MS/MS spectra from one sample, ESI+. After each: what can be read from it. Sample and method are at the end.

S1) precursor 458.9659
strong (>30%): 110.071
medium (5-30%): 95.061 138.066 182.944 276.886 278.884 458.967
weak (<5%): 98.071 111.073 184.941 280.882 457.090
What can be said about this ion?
Low-mass fragments fit 138.066 C6H8N3O+, 110.071 C5H8N3+, 95.061 C5H7N2+. Possible markers: 110.071 (histidine immonium). Eluted at 5.3 min.

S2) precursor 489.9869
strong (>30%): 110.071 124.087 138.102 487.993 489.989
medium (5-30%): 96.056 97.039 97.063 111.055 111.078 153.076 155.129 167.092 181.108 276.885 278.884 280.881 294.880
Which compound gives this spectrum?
Low-mass fragments fit 155.129 C7H15N4+, 138.102 C7H12N3+, 124.087 C6H10N3+, 111.055 C5H7N2O+, 110.071 C5H8N3+, 97.039 C4H5N2O+. Possible markers: 110.071 (histidine immonium). Eluted at 5.8 min.

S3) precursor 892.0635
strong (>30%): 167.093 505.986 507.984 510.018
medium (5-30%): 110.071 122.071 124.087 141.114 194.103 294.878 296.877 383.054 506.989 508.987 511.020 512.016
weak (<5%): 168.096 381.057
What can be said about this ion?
Low-mass fragments fit 141.114 C6H13N4+, 124.087 C6H10N3+, 122.071 C6H8N3+, 110.071 C5H8N3+. Eluted at 5.3 min.

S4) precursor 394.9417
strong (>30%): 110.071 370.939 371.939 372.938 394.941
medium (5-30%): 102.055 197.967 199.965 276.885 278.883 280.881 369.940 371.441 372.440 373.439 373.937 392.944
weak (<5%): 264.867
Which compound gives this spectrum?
Reads as inorganic or metal-containing ion. Eluted at 5.8 min.

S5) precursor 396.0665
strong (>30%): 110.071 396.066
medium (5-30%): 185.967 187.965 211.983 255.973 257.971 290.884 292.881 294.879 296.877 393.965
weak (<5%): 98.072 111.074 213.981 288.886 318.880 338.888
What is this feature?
C15H19BrN5O3+; most likely C15H18BrN5O3 as [M+H]+. No structure assigned. This scan alone may not settle the call. Eluted at 5.4 min.
Annotated peaks: 396.066 = C15H19BrN5O3+ (precursor) | 211.983 = C7H7BrN3+ | 185.967 = C5H5BrN3+ | 110.071 = C5H8N3+
Ranked candidates for C15H18BrN5O3 [M+H]+: N=c1[nH]cc(CCCNC(=O)C(Cc2ccc(O)c(Br)c2)=NO)[nH]1 (in silico): 18% | none of these: 82%

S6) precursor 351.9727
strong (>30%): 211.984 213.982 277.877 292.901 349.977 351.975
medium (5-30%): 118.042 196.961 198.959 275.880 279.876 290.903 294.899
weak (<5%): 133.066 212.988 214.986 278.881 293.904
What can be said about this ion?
Reads as inorganic or metal-containing ion. Eluted at 5.6 min.

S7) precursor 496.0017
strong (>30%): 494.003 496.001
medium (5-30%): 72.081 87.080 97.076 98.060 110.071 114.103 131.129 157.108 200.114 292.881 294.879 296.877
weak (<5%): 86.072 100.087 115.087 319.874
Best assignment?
Low-mass fragments fit 157.108 C6H13N4O+, 131.129 C5H15N4+, 115.087 C5H11N2O+, 98.060 C5H8NO+, 97.076 C5H9N2+, 72.081 C4H10N+. Eluted at 5.4 min.

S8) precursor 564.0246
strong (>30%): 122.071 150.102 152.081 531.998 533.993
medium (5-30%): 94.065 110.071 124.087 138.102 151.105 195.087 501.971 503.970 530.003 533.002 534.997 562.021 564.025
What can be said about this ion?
Neutral losses: CH4O to 531.998. Low-mass fragments fit 152.081 C7H10N3O+, 150.102 C8H12N3+, 138.102 C7H12N3+, 124.087 C6H10N3+, 122.071 C6H8N3+, 110.071 C5H8N3+, 94.065 C6H8N+. Eluted at 5.8 min.

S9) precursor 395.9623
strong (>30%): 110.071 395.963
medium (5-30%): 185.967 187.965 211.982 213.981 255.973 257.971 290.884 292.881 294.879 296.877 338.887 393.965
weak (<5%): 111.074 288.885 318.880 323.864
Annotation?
Reads as inorganic or metal-containing ion. Eluted at 5.5 min.

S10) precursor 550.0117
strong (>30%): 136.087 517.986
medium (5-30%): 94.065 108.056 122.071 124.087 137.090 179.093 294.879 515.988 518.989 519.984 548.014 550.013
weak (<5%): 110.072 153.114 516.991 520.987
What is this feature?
Neutral losses: CH4O to 517.986. Low-mass fragments fit 136.087 C7H10N3+, 124.087 C6H10N3+, 122.071 C6H8N3+, 108.056 C5H6N3+, 94.065 C6H8N+. Eluted at 5.3 min.

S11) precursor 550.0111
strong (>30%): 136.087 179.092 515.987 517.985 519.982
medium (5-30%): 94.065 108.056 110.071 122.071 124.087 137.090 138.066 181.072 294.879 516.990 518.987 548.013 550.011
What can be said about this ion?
Neutral losses: CH4O to 517.985. Low-mass fragments fit 138.066 C6H8N3O+, 136.087 C7H10N3+, 124.087 C6H10N3+, 122.071 C6H8N3+, 110.071 C5H8N3+, 108.056 C5H6N3+, 94.065 C6H8N+. Eluted at 5.7 min.

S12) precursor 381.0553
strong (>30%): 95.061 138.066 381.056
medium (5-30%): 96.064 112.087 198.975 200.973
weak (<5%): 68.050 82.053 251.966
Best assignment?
Likely COc1ccc(CC(=NO)C(=O)NCCc2c[nH]cn2)cc1Br (C15H17BrN4O3, [M+H]+). Eluted at 5.2 min.
Annotated peaks: 381.056 = C15H18BrN4O3+ (precursor) | 198.975 = C8H8BrO+ | 138.066 = C6H8N3O+ | 112.087 = C5H10N3+ | 95.061 = C5H7N2+ | 68.050 = C4H6N+
Ranked candidates for C15H17BrN4O3 [M+H]+: COc1ccc(CC(=NO)C(=O)NCCc2c[nH]cn2)cc1Br: 76% | none of these: 24%

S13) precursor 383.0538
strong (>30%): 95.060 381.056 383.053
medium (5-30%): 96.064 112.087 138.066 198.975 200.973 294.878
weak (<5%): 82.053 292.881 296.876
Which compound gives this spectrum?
Low-mass fragments fit 138.066 C6H8N3O+, 112.087 C5H10N3+, 95.060 C5H7N2+. Eluted at 5.7 min.

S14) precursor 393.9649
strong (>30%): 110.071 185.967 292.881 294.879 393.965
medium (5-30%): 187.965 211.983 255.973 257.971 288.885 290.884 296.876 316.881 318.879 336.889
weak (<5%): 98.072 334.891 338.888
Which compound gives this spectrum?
Reads as inorganic or metal-containing ion. Eluted at 5.4 min.

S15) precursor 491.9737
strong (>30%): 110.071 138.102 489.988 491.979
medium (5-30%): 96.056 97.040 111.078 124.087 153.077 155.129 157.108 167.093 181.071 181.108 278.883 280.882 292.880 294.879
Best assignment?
Low-mass fragments fit 157.108 C6H13N4O+, 155.129 C7H15N4+, 138.102 C7H12N3+, 124.087 C6H10N3+, 110.071 C5H8N3+, 97.040 C4H5N2O+. Possible markers: 110.071 (histidine immonium). Eluted at 5.7 min.

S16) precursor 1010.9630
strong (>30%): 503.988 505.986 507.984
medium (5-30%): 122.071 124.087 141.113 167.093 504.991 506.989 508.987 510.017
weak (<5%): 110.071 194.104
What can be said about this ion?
The ion at 505.986 would be the monomer if this is a proton-bound dimer. Low-mass fragments fit 141.113 C6H13N4+, 124.087 C6H10N3+, 122.071 C6H8N3+. Eluted at 5.5 min.

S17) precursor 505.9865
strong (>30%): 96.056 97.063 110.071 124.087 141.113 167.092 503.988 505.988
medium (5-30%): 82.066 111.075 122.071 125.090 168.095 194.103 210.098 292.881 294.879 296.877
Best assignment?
Low-mass fragments fit 141.113 C6H13N4+, 122.071 C6H8N3+, 110.071 C5H8N3+, 82.066 C5H8N+. Possible markers: 110.071 (histidine immonium). Eluted at 5.4 min.

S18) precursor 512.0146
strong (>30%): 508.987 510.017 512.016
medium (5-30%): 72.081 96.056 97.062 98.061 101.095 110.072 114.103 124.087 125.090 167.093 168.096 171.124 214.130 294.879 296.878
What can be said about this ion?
Low-mass fragments fit 98.061 C5H8NO+, 72.081 C4H10N+. Eluted at 5.5 min.

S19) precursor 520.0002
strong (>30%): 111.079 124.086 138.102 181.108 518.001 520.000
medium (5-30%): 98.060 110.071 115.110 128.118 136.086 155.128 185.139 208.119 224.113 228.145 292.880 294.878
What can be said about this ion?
Low-mass fragments fit 138.102 C7H12N3+, 136.086 C7H10N3+, 128.118 C6H14N3+, 124.086 C6H10N3+, 110.071 C5H8N3+, 98.060 C5H8NO+. Possible markers: 110.071 (histidine immonium). Eluted at 5.8 min.

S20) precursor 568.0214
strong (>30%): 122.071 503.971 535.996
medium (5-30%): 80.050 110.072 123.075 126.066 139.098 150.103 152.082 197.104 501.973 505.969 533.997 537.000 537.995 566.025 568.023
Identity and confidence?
Neutral losses: CH4O to 535.996. Low-mass fragments fit 152.082 C7H10N3O+, 139.098 C6H11N4+, 126.066 C5H8N3O+, 122.071 C6H8N3+, 80.050 C5H6N+. Eluted at 5.6 min.

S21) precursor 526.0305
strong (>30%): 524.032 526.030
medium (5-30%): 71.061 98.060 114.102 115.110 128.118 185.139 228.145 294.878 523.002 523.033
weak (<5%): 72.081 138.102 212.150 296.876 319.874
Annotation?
Low-mass fragments fit 128.118 C6H14N3+, 114.102 C5H12N3+, 98.060 C5H8NO+, 71.061 C3H7N2+. Eluted at 5.7 min.

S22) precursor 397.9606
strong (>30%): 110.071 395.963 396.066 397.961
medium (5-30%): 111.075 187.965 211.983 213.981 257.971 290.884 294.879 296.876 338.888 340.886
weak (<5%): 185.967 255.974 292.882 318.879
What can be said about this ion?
Reads as inorganic or metal-containing ion. Eluted at 5.4 min.

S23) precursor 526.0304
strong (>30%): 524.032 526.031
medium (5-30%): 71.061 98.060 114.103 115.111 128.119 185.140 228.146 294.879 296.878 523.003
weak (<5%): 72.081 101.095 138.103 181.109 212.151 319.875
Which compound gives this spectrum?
Low-mass fragments fit 98.060 C5H8NO+, 71.061 C3H7N2+. Eluted at 5.3 min.

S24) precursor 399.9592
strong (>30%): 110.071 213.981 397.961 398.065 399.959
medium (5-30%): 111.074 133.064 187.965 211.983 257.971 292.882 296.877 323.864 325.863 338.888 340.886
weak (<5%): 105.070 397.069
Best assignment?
Reads as inorganic or metal-containing ion. Eluted at 5.5 min.

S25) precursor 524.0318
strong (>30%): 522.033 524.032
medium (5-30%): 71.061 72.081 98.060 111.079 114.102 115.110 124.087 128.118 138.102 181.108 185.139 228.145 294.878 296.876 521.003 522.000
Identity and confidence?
Low-mass fragments fit 138.102 C7H12N3+, 128.118 C6H14N3+, 124.087 C6H10N3+, 114.102 C5H12N3+, 98.060 C5H8NO+, 72.081 C4H10N+, 71.061 C3H7N2+. Eluted at 5.8 min.

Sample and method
Sample origin: Verongula (sponge)
Material: frozen sponge tissue
Method: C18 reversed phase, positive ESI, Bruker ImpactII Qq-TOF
Extract: dichloromethane-methanol (1:1)
Setting: Florida Keys
Dataset: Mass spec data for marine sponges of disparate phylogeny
